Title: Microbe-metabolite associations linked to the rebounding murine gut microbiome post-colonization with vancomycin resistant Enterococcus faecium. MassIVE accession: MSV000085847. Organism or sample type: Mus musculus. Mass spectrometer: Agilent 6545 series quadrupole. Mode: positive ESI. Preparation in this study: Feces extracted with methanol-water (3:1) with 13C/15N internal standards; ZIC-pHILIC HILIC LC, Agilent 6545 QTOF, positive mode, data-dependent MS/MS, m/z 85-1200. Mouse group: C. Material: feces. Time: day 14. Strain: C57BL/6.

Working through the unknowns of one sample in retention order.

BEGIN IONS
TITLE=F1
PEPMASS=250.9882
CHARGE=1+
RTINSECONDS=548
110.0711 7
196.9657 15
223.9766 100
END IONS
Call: Mass differences fit HCN to 223.9766.

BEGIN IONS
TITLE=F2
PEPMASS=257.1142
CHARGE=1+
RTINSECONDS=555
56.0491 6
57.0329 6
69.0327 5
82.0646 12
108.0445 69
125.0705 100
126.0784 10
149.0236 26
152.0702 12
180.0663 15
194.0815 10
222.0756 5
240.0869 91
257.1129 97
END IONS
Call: [M+H]+ of C11H16N2O5; best candidate, uncertain: 1-(beta-Ribofuranosyl)-1,4-dihydronicotinamide, NC(=O)C1=CN(C2OC(CO)C(O)C2O)C=CC1.
Ranked candidates for C11H16N2O5 [M+H]+: 0.56 1-(beta-Ribofuranosyl)-1,4-dihydronicotinamide, NC(=O)C1=CN(C2OC(CO)C(O)C2O)C=CC1; 0.03 NC(=O)C1=CN(C2(O)COC(CO)C2O)C=CC1; 0.41 not listed
Peak formulas, by exact mass: 257.1129 precursor; 240.0869 C11H14NO5+ loss of NH3; 222.0756 C11H12NO4+ loss of H2O + NH3; 194.0815 C10H12NO3+ loss of CH5NO2; 152.0702 C8H10NO2+; 149.0236 C8H5O3+; 125.0705 C6H9N2O+; 108.0445 C6H6NO+; 82.0646 C5H8N+; 69.0327 C4H5O+; 57.0329 C3H5O+; 56.0491 C3H6N+

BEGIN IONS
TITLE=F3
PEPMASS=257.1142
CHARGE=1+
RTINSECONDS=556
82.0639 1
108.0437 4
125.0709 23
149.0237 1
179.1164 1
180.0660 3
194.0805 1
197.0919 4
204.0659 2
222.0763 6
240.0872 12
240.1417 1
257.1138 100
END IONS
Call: [M+H]+ of C11H16N2O5; best candidate, uncertain: 1-(beta-Ribofuranosyl)-1,4-dihydronicotinamide, NC(=O)C1=CN(C2OC(CO)C(O)C2O)C=CC1.
Ranked candidates for C11H16N2O5 [M+H]+: 0.54 1-(beta-Ribofuranosyl)-1,4-dihydronicotinamide, NC(=O)C1=CN(C2OC(CO)C(O)C2O)C=CC1; 0.03 NC(=O)C1=CN(C2(O)COC(CO)C2O)C=CC1; 0.43 not listed
Peak formulas, by exact mass: 257.1138 precursor; 240.0872 C11H14NO5+ loss of NH3; 222.0763 C11H12NO4+ loss of H2O + NH3; 204.0659 C11H10NO3+ loss of 2 H2O + NH3; 197.0919 C9H13N2O3+ loss of C2H4O2; 194.0805 C10H12NO3+ loss of CH5NO2; 180.0660 C9H10NO3+ loss of C2H7NO2; 149.0237 C8H5O3+; 125.0709 C6H9N2O+; 108.0437 C6H6NO+

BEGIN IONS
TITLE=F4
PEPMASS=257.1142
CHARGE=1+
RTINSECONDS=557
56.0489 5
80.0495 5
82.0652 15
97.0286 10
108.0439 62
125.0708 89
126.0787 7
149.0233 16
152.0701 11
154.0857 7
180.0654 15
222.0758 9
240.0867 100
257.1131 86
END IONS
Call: [M+H]+ of C11H16N2O5; best candidate, uncertain: 1-(beta-Ribofuranosyl)-1,4-dihydronicotinamide, NC(=O)C1=CN(C2OC(CO)C(O)C2O)C=CC1.
Ranked candidates for C11H16N2O5 [M+H]+: 0.56 1-(beta-Ribofuranosyl)-1,4-dihydronicotinamide, NC(=O)C1=CN(C2OC(CO)C(O)C2O)C=CC1; 0.03 NC(=O)C1=CN(C2(O)COC(CO)C2O)C=CC1; 0.41 not listed
Peak formulas, by exact mass: 257.1131 precursor; 240.0867 C11H14NO5+ loss of NH3; 222.0758 C11H12NO4+ loss of H2O + NH3; 180.0654 C9H10NO3+ loss of C2H7NO2; 154.0857 C8H12NO2+; 152.0701 C8H10NO2+; 149.0233 C8H5O3+; 125.0708 C6H9N2O+; 108.0439 C6H6NO+; 97.0286 C5H5O2+; 82.0652 C5H8N+; 80.0495 C5H6N+; 56.0489 C3H6N+

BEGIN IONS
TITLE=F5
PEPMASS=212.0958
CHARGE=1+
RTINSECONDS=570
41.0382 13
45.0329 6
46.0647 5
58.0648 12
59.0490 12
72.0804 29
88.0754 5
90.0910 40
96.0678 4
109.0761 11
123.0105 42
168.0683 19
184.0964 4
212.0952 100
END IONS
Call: Ion formula C7H18NO4S+; adduct and structure open. Class: Organic sulfonic acids and derivatives.
Ranked candidates for C7H17NO4S [M+H]+: 0.30 C[N+](C)(CCO)CCCS(=O)(=O)[O-]; 0.70 not listed
Peak formulas, by exact mass: 212.0952 precursor; 168.0683 C5H14NO3S+ loss of C2H4O; 123.0105 C3H7O3S+ loss of C4H11NO; 90.0910 C4H12NO+; 88.0754 C4H10NO+; 72.0804 C4H10N+; 59.0490 C3H7O+; 58.0648 C3H8N+; 46.0647 C2H8N+; 45.0329 C2H5O+; 41.0382 C3H5+

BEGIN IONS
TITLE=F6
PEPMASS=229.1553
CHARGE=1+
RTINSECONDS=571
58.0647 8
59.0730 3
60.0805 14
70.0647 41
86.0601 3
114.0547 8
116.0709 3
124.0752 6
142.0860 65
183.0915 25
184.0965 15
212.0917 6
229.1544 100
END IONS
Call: Likely Tmap, CC(C(=O)N1CCCC1C(=O)[O-])[N+](C)(C)C (C11H21N2O3, [M]+). Class: Carboxylic acids and derivatives.
Ranked candidates for C11H20N2O3 [M]+: 0.77 Tmap, CC(C(=O)N1CCCC1C(=O)[O-])[N+](C)(C)C; 0.23 not listed
Peak formulas, by exact mass: 229.1544 precursor; 184.0965 C9H14NO3+ loss of C2H7N; 142.0860 C7H12NO2+ loss of C4H9NO; 124.0752 C7H10NO+; 116.0709 C5H10NO2+; 114.0547 C5H8NO2+; 86.0601 C4H8NO+; 70.0647 C4H8N+ pyrrolinium (proline/pyrrolidine immonium); 60.0805 C3H10N+ protonated trimethylamine; 58.0647 C3H8N+

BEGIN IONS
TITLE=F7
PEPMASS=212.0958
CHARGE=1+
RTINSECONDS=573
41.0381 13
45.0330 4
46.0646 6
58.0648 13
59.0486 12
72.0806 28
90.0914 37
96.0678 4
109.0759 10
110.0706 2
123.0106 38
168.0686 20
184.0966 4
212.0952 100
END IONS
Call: Ion formula C7H18NO4S+; adduct and structure open. Class: Organic sulfonic acids and derivatives.
Ranked candidates for C7H17NO4S [M+H]+: 0.30 C[N+](C)(CCO)CCCS(=O)(=O)[O-]; 0.70 not listed
Peak formulas, by exact mass: 212.0952 precursor; 168.0686 C5H14NO3S+ loss of C2H4O; 123.0106 C3H7O3S+ loss of C4H11NO; 90.0914 C4H12NO+; 72.0806 C4H10N+; 59.0486 C3H7O+; 58.0648 C3H8N+; 46.0646 C2H8N+; 45.0330 C2H5O+; 41.0381 C3H5+

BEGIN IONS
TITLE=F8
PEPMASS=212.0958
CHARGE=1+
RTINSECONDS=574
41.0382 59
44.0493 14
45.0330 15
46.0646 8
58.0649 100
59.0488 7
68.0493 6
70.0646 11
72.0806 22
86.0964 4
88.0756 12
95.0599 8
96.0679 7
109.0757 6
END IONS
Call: Likely C[N+](C)(CCO)CCCS(=O)(=O)[O-] (C7H18NO4S, [M]+). Class: Organic sulfonic acids and derivatives.
Ranked candidates for C7H17NO4S [M]+: 0.81 C[N+](C)(CCO)CCCS(=O)(=O)[O-]; 0.19 not listed
Peak formulas, by exact mass: 88.0756 C4H10NO+; 86.0964 C5H12N+; 72.0806 C4H10N+; 70.0646 C4H8N+; 68.0493 C4H6N+; 59.0488 C3H7O+; 58.0649 C3H8N+ dimethyliminium; 46.0646 C2H8N+; 45.0330 C2H5O+; 44.0493 C2H6N+; 41.0382 C3H5+
